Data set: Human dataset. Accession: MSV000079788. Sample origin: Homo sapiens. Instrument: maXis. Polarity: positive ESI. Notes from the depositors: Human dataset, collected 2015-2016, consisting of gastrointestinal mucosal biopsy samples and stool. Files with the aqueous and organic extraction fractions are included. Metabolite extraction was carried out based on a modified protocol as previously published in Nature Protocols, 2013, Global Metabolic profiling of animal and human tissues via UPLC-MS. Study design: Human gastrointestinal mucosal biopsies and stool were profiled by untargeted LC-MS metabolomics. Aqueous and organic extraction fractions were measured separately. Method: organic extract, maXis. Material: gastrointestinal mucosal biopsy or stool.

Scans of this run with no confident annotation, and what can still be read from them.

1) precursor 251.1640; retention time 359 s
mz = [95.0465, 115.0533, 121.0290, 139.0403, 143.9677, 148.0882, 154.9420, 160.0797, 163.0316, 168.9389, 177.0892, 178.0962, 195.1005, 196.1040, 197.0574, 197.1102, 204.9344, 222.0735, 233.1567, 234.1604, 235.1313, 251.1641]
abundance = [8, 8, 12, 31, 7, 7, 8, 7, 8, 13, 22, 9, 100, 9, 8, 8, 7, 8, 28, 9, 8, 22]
assignment = ["", "C9H7+", "C7H5O2+", "", "", "", "", "", "", "", "C11H13O2+", "", "C11H15O3+", "", "", "", "", "", "", "", "C14H19O3+", "C15H23O3+ precursor"]
Result: Ion C15H23O3+, likely [M+H]+ of C15H22O3; structure open. Estimated probability 0.76.

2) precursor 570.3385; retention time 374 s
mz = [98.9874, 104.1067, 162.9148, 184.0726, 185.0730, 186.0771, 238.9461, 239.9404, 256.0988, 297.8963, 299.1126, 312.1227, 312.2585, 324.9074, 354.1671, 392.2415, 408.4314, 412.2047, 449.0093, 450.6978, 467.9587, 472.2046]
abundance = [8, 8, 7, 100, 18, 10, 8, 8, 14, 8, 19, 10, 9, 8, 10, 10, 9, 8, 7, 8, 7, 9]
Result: Ranked ion formulas (unconfirmed): C26H53NO10P+, score 0.17. By mass alone: 104.1067 C5H14NO+.

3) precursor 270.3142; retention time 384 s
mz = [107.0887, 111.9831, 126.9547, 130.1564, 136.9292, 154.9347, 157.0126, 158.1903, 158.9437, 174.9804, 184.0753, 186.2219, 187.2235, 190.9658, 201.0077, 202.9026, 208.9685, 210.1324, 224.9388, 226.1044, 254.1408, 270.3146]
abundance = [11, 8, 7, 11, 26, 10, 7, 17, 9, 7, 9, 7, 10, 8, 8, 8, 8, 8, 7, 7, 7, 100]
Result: By mass alone: 158.1903 C10H24N+.

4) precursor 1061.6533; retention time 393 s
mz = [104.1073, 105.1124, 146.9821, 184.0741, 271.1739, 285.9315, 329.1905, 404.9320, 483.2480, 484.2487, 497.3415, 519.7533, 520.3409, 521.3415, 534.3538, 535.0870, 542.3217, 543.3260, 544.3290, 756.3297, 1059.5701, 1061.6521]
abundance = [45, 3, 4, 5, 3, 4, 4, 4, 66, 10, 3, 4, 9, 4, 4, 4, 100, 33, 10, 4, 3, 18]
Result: Tentative composition C52H100N2NaO14P2+. Much of the strong signal is not assigned to this ion.

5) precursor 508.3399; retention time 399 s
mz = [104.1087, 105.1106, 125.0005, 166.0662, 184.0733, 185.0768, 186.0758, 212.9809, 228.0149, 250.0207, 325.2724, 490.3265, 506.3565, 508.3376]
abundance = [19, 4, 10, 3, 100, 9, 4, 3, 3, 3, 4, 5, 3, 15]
assignment = ["", "", "C2H6O4P+", "", "", "", "", "", "", "", "", "C25H49NO6P+", "", "C25H51NO7P+ precursor"]
Result: Likely the lipid LPC 17:1 (C25H50NO7P, [M+H]+). Estimated probability 0.76.

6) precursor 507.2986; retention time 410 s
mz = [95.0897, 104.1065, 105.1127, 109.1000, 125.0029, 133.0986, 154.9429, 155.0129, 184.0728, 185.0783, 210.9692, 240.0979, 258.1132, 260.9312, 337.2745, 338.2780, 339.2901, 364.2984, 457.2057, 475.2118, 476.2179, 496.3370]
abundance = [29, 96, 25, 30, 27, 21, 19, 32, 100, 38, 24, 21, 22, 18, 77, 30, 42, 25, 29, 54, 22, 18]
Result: By mass alone: 104.1065 C5H14NO+. Commonly read as 104.1065 (choline), though other structures fit.

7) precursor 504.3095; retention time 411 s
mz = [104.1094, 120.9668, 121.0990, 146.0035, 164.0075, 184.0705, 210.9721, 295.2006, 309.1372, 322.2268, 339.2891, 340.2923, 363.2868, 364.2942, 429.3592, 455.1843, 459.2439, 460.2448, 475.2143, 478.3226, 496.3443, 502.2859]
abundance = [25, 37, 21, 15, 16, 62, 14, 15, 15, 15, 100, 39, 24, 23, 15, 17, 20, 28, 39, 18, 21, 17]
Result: Tentative composition C23H48NNaO7P+. This scan alone may not settle the call.

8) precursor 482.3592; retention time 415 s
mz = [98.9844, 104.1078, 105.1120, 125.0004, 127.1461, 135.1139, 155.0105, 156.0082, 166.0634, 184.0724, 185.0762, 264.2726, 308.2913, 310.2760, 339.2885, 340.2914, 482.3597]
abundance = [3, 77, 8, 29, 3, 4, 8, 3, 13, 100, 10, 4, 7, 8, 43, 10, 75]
assignment = ["", "C5H14NO+", "", "C2H6O4P+", "", "", "C3H8O5P+", "", "", "", "", "", "", "", "C21H39O3+", "", "C24H53NO6P+ precursor"]
Result: Likely the lipid LPC O-16:0 (C24H52NO6P, [M+H]+). Estimated probability 0.76.

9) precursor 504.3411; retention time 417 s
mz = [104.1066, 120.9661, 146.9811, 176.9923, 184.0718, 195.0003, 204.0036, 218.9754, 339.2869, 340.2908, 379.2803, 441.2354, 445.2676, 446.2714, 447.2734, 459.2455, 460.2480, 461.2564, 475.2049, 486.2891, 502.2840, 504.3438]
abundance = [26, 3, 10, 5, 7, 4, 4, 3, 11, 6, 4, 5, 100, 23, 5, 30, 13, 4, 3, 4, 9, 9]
assignment = ["C5H14NO+", "", "C2H5NaO4P+", "C3H7NaO5P+", "", "", "", "", "", "", "", "", "C21H43NaO6P+", "", "", "", "", "", "", "", "", "C24H52NNaO6P+ precursor"]
Result: Ion C24H52NNaO6P+, likely [M+Na]+ of C24H52NO6P; structure open. Class: Glycerophospholipids. Estimated probability 0.97.

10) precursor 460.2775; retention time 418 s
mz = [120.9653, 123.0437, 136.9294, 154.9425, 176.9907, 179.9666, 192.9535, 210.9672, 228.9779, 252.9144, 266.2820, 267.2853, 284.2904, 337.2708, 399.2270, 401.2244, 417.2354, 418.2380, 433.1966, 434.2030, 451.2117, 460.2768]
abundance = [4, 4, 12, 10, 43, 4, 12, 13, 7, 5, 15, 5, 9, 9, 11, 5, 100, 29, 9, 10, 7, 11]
assignment = ["", "C7H7O2+", "", "", "C3H7NaO5P+", "CH4NNaO6P+", "", "", "", "", "C18H36N+", "", "", "C19H38NaO3+", "C19H37NaO5P+", "", "C19H39NaO6P+", "", "", "", "", "C21H44NNaO6P+ precursor"]
Result: A weak lead: LPE O-16:1, C21H44NO6P, [M+Na]+. This scan alone may not settle the call. Estimated probability 0.56.

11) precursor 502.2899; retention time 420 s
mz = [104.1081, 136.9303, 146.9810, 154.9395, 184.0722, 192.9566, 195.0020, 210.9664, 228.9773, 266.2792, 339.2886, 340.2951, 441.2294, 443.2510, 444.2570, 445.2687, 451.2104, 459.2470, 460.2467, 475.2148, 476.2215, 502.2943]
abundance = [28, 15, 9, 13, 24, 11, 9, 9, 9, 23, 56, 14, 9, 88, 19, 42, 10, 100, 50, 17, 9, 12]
assignment = ["", "", "C2H5NaO4P+", "", "", "", "C3H9NaO6P+", "", "", "", "", "", "", "", "", "", "", "C21H41NaO7P+", "", "", "", "C23H46NNaO7P+ precursor"]
Result: A weak lead: LPE 18:1, C23H46NO7P, [M+Na]+. Estimated probability 0.59.

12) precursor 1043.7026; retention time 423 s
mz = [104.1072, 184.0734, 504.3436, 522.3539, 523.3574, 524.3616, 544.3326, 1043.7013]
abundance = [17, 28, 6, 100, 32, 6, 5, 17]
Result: Composition C52H105N2O14P2+; not identified further. Much of the strong signal is not assigned to this ion.

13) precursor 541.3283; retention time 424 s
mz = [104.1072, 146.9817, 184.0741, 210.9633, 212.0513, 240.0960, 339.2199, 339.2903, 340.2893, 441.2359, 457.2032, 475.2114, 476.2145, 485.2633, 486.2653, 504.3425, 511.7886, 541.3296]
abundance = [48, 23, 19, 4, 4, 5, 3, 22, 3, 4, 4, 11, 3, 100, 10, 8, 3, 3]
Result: Losses from the precursor: C4H8 to 485.2633. By mass alone: 104.1072 C5H14NO+. Commonly read as 104.1072 (choline), though other structures fit.

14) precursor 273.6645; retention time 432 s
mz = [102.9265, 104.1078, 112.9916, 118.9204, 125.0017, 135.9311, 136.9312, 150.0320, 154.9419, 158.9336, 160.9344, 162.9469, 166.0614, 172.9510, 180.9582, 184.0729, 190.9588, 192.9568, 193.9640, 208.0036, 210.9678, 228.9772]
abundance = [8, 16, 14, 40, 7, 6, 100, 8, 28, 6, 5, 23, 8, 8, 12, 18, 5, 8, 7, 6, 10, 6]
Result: Reads as inorganic or metal-containing ion. Estimated probability 0.80.

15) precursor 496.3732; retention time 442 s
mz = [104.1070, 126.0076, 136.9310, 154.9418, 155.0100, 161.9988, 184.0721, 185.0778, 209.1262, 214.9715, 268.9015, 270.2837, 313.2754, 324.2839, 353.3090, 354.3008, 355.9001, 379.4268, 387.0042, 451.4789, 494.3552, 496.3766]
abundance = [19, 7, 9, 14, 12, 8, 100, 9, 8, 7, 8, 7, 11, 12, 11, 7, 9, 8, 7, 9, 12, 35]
assignment = ["C5H14NO+", "", "", "", "C3H8O5P+", "", "", "", "", "", "", "", "", "", "", "", "", "", "", "", "", "C25H55NO6P+ precursor"]
Result: Tentative composition C25H55NO6P+. Class: Glycerophospholipids. Estimated probability 0.56.
Ranked candidates for C25H54NO6P [M+H]+: 30% 1-O-hexadecyl-2-C-methyl-3-phosphatidylcholine, CCCCCCCCCCCCCCCCOCC(C)(O)COP(=O)([O-])OCC[N+](C)(C)C; 70% none of these

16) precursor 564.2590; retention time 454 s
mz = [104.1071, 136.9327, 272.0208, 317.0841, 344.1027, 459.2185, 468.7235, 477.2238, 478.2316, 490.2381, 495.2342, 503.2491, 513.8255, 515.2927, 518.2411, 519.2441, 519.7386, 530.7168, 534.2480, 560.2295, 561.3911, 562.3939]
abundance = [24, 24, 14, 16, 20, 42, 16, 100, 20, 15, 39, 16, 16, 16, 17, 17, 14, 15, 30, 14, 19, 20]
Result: Losses from the precursor: CH2O to 534.2480. By mass alone: 104.1071 C5H14NO+. Commonly read as 104.1071 (choline), though other structures fit.

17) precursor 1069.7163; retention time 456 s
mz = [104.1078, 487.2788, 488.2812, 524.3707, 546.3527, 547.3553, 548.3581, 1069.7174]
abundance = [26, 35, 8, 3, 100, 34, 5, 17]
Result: Composition C52H108N2NaO14P2+; not identified further. Much of the strong signal is not assigned to this ion.

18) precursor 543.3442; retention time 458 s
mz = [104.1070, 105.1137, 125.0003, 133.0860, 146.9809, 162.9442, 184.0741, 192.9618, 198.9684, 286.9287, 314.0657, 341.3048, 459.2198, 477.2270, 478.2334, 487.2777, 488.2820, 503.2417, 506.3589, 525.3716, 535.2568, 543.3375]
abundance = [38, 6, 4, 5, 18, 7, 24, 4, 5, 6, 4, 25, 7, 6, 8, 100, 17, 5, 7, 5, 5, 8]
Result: By mass alone: 105.1137 C3H13N4+, 104.1070 C5H14NO+. Commonly read as 104.1070 (choline), though other structures fit.

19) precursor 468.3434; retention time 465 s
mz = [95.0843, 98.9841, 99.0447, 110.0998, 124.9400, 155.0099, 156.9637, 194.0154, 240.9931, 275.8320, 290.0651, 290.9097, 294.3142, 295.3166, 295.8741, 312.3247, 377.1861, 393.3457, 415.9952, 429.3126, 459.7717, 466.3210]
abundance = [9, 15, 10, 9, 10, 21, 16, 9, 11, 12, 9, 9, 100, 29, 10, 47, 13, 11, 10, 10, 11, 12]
assignment = ["C7H11+", "H4O4P+", "C5H7O2+", "", "", "C3H8O5P+", "", "", "", "", "", "", "C20H40N+", "", "", "C20H42NO+", "", "C22H50O3P+", "", "", "", ""]
Result: Tentative composition C23H51NO6P+. Estimated probability 0.82.

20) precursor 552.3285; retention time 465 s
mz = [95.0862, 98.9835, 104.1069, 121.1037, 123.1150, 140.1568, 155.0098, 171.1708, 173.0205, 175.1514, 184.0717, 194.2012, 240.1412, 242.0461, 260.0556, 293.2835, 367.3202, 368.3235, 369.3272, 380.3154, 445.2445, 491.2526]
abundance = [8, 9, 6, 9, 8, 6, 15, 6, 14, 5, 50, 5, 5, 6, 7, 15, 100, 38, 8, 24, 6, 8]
assignment = ["C7H11+", "H4O4P+", "C5H14NO+", "", "", "", "C3H8O5P+", "", "C3H10O6P+", "", "", "", "", "", "", "C20H37O+", "C23H43O3+", "", "", "C23H42NO3+", "", ""]
Result: A weak lead: LPS 20:1, C26H50NO9P, [M+H]+. Estimated probability 0.59.

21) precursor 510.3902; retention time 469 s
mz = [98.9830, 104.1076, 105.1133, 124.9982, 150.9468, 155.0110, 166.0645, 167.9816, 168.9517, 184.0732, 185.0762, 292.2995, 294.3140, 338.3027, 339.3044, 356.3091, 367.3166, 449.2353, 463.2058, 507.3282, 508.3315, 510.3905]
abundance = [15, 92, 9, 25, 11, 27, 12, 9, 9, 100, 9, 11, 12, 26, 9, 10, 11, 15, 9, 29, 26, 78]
assignment = ["H4O4P+", "C5H14NO+", "", "C2H6O4P+", "", "", "", "", "", "", "", "", "C20H40N+", "", "", "", "C23H43O3+", "", "", "", "", "C26H57NO6P+ precursor"]
Result: Ion C26H57NO6P+, likely [M+H]+ of C26H56NO6P; structure open. Class: Glycerophospholipids. Estimated probability 0.77.

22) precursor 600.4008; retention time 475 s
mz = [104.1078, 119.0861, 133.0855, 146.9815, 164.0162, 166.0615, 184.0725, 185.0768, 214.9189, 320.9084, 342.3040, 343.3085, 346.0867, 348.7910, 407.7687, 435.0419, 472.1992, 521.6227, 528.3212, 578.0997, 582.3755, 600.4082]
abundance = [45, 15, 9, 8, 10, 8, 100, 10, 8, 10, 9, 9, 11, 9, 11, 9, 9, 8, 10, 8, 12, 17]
assignment = ["C5H14NO+", "C9H11+", "", "", "", "C5H13NO3P+", "", "", "", "", "", "", "", "", "", "", "", "", "", "", "", ""]
Result: A weak lead: LPC 24:4, C32H58NO7P, [M+H]+. Estimated probability 0.61.
